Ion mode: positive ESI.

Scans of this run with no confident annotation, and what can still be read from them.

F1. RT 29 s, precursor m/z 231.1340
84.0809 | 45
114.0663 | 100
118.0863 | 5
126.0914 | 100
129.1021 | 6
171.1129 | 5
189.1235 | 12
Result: Mass differences fit C2H2O to 189.1235. Assigned ions: 126.0914 C7H12NO+, 84.0809 C5H10N+. The ion is C10H19N2O4+.

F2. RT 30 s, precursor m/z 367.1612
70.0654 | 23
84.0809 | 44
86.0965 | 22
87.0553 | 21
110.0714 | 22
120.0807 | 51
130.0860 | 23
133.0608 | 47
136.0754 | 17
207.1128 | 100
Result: Fragment formulas: 207.1128 C11H15N2O2+, 133.0608 C4H9N2O3+, 120.0807 C8H10N+. Tentatively Ser-Phe-Asn, NC(=O)CC(NC(=O)C(Cc1ccccc1)NC(=O)C(N)CO)C(=O)O or a related isomer (C16H22N4O6, [M+H]+). Likely class: Polypeptides.
Chance of each structure for C16H22N4O6 [M+H]+: Ser-Phe-Asn, NC(=O)CC(NC(=O)C(Cc1ccccc1)NC(=O)C(N)CO)C(=O)O: 0.54; none of these: 0.46

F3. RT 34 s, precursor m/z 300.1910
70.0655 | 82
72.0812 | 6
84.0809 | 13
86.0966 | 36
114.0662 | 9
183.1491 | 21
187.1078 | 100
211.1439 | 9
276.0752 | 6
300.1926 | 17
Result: Fragments: 187.1078 C8H15N2O3+, 183.1491 C10H19N2O+, 86.0966 C5H12N+, 70.0655 C4H8N+. C14H26N3O4+; most likely C14H25N3O4 as [M+H]+. No structure assigned.
Chance of each structure for C14H25N3O4 [M+H]+: Ile-Pro-Ala, CCC(C)C(N)C(=O)N1CCCC1C(=O)NC(C)C(=O)O: 0.16; Leu-Pro-Ala, CC(C)CC(N)C(=O)N1CCCC1C(=O)NC(C)C(=O)O: 0.11; none of these: 0.73

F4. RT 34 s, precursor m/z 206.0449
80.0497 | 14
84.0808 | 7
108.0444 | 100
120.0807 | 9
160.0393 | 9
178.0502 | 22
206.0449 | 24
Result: Mass differences fit CO to 178.0502. The ion is C10H8NO4+. This scan alone may not settle the call.

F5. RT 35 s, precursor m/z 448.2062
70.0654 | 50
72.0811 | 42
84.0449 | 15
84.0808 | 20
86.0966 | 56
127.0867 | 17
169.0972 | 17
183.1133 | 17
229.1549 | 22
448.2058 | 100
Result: Small ions: 169.0972 C8H13N2O2+, 127.0867 C6H11N2O+, 86.0966 C5H12N+, 84.0808 C5H10N+, 84.0449 C4H6NO+, 72.0811 C4H10N+, 70.0654 C4H8N+. Formula candidates: C22H30N3O7+, score 0.17. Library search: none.

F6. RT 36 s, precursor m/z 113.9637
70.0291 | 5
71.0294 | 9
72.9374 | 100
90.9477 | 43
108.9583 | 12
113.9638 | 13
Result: Probably not a sample metabolite as such: iron adduct ion, FeC2H4NO+.

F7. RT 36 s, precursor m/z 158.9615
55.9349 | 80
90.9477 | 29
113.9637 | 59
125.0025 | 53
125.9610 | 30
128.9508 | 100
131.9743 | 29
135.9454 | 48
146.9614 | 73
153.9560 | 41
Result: Likely inorganic or metal-containing ion.

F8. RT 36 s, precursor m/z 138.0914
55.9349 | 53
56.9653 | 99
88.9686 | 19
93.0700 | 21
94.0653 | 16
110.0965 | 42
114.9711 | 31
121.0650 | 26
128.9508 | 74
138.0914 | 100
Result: Mass differences fit NH3 to 121.0650, CO to 110.0965, CH3NO to 93.0700. Fragment formulas: 121.0650 C8H9O+, 110.0965 C7H12N+, 94.0653 C6H8N+, 93.0700 C7H9+. Tentative composition C8H12NO+.

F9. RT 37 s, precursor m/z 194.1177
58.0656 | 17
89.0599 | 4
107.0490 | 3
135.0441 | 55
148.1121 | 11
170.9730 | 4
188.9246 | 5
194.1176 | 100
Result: Mass differences fit CH2O2 to 148.1121, C3H9N to 135.0441. Tentatively (4-carboxyphenyl)methyl-trimethylazanium, C[N+](C)(C)Cc1ccc(C(=O)O)cc1 (C11H16NO2, [M]+).
Chance of each structure for C11H16NO2 [M]+: (4-carboxyphenyl)methyl-trimethylazanium, C[N+](C)(C)Cc1ccc(C(=O)O)cc1: 0.55; (3-carboxyphenyl)methyl-trimethylazanium, C[N+](C)(C)Cc1cccc(C(=O)O)c1: 0.06; none of these: 0.39

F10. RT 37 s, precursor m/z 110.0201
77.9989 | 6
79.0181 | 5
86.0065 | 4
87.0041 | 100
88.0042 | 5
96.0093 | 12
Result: Probably not a sample metabolite as such: magnesium adduct ion, MgC2H4N3O+. This scan alone may not settle the call.

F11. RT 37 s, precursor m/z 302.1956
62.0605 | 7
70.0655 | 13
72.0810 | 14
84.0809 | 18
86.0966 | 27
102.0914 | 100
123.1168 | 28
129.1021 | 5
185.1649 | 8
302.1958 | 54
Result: Fragment formulas: 123.1168 C9H15+, 102.0914 C5H12NO+, 86.0966 C5H12N+, 84.0809 C5H10N+. Tentative composition C15H28NO5+.
Chance of each structure for C15H27NO5 [M+H]+: CC1(C)CC(OC(=O)CCC(=O)O)CC(C)(C)N1CCO: 0.18; CCON1C(C)(C)CC(OC(=O)CCC(=O)O)CC1(C)C: 0.05; none of these: 0.77

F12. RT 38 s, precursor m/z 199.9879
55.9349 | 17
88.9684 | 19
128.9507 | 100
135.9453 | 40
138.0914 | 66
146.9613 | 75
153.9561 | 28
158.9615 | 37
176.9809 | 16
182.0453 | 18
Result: Likely inorganic or metal-containing ion.

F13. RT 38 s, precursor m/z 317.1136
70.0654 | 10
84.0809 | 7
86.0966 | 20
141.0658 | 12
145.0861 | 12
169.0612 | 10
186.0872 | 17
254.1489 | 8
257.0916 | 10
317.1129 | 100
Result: Mass differences fit C2H4O2 to 257.0916. Tentative composition C11H22N2NaO5S+. This ion alone may not settle the call.

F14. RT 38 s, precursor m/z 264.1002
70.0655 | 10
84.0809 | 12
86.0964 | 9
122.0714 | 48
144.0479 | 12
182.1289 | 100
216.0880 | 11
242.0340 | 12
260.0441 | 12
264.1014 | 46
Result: Small ions: 122.0714 C6H8N3+, 86.0964 C5H12N+, 84.0809 C5H10N+, 70.0655 C4H8N+. No confident formula. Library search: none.

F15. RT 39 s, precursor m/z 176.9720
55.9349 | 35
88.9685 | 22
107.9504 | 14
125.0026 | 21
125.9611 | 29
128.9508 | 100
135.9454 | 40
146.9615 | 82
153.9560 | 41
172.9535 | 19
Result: Likely inorganic or metal-containing ion.

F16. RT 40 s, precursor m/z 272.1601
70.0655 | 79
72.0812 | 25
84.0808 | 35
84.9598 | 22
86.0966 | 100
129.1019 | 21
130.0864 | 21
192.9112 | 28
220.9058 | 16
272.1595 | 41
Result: C12H22N3O4+; most likely C12H21N3O4 as [M+H]+. No structure assigned. This scan alone may not settle the call.

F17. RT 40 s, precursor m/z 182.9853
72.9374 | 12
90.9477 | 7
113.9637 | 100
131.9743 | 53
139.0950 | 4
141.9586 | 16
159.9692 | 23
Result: Likely inorganic or metal-containing ion.

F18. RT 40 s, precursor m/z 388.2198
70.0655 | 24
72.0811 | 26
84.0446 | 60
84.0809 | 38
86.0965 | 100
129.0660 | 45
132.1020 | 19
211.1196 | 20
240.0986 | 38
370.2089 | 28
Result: Mass differences fit H2O to 370.2089. Fragment formulas: 240.0986 C10H14N3O4+, 129.0660 C5H9N2O2+, 86.0965 C5H12N+, 84.0446 C4H6NO+. Tentatively Gln-Gln-Leu, CC(C)CC(NC(=O)C(CCC(N)=O)NC(=O)C(N)CCC(N)=O)C(=O)O or a related isomer (C16H29N5O6, [M+H]+). Likely class: Polypeptides.
Chance of each structure for C16H29N5O6 [M+H]+: Gln-Gln-Leu, CC(C)CC(NC(=O)C(CCC(N)=O)NC(=O)C(N)CCC(N)=O)C(=O)O: 0.43; Gln-Gln-Ile, CCC(C)C(NC(=O)C(CCC(N)=O)NC(=O)C(N)CCC(N)=O)C(=O)O: 0.10; none of these: 0.47

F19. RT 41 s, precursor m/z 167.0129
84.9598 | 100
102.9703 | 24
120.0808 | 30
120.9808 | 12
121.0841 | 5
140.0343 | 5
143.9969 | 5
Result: Probably not a sample metabolite as such: calcium adduct ion, CaC5H7N2O2+.

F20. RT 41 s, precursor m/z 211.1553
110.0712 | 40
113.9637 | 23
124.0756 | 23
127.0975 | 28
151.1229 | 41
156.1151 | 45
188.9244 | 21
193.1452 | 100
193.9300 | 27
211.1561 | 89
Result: Mass differences fit H2O to 193.1452. Fragments: 193.1452 C10H17N4+, 151.1229 C9H15N2+, 110.0712 C5H8N3+. Tentative composition C10H19N4O+.

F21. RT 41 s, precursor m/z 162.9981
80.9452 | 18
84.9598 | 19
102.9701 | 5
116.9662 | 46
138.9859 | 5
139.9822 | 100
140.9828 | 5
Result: Likely inorganic or metal-containing ion.

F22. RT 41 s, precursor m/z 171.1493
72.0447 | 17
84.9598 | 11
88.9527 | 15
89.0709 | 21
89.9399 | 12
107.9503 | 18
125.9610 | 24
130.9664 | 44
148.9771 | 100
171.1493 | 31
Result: Peaks explained: 89.0709 C3H9N2O+, 72.0447 C3H6NO+. Tentative composition C9H19N2O+. Some main peaks are unassigned, so the spectrum may be mixed.

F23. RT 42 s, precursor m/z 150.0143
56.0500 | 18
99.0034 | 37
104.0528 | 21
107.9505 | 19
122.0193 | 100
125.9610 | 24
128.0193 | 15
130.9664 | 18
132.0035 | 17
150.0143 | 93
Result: Mass differences fit H2O to 132.0035, CO to 122.0193. No confident formula. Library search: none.

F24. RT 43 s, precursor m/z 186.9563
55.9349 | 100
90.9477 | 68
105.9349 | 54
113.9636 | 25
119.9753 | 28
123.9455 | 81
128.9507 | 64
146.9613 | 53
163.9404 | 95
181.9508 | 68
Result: Likely inorganic or metal-containing ion.

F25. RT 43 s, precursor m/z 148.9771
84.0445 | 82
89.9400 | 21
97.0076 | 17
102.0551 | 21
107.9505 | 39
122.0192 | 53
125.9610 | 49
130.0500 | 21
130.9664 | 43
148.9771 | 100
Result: Probably not a sample metabolite as such: iron adduct ion, FeC2H7NO3+.

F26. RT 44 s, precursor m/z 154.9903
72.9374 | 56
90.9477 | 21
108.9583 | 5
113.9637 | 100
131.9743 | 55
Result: Likely inorganic or metal-containing ion.

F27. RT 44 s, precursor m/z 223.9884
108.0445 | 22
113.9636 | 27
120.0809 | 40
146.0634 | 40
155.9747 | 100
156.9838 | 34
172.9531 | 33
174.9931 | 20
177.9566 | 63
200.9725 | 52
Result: Likely inorganic or metal-containing ion.

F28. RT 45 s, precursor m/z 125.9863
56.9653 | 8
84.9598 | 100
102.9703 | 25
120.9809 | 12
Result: Probably not a sample metabolite as such: calcium adduct ion, CaC3H4NO2+.

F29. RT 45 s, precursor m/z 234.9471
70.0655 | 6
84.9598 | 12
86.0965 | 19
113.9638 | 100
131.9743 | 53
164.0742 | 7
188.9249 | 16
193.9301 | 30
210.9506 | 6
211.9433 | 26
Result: Likely inorganic or metal-containing ion.

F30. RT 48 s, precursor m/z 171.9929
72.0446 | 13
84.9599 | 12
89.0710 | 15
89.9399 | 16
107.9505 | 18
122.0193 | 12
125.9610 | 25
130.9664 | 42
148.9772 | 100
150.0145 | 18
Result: Likely inorganic or metal-containing ion.
